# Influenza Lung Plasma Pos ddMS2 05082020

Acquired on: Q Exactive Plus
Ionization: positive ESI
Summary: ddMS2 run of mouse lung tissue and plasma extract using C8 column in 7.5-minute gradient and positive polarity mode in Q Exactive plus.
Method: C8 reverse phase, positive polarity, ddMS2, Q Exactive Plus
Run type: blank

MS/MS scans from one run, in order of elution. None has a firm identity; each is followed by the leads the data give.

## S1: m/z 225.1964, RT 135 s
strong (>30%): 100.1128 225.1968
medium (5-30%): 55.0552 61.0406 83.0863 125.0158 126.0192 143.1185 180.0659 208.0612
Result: Tentatively Dicyclohexylurea, O=C(NC1CCCCC1)NC1CCCCC1 (C13H24N2O, [M+H]+). Class: Organic carbonic acids and derivatives.
Annotated peaks: 55.0552 C4H7+ | 83.0863 C6H11+ | 100.1128 C6H14N+ | 143.1185 C7H15N2O+ loss of C6H10 | 225.1968 C13H25N2O+ precursor
Ranked candidates for C13H24N2O [M+H]+: Dicyclohexylurea, O=C(NC1CCCCC1)NC1CCCCC1, p=0.53 | none of these, p=0.47

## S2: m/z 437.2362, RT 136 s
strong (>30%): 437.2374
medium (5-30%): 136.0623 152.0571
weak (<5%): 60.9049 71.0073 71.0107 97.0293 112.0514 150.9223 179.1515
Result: The ion is C18H38NaO10+. Another ion of the same compound would help confirm this.

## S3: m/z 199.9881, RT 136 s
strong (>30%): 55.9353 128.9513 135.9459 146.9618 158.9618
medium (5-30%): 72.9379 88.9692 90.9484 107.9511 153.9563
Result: Likely inorganic or metal-containing ion.
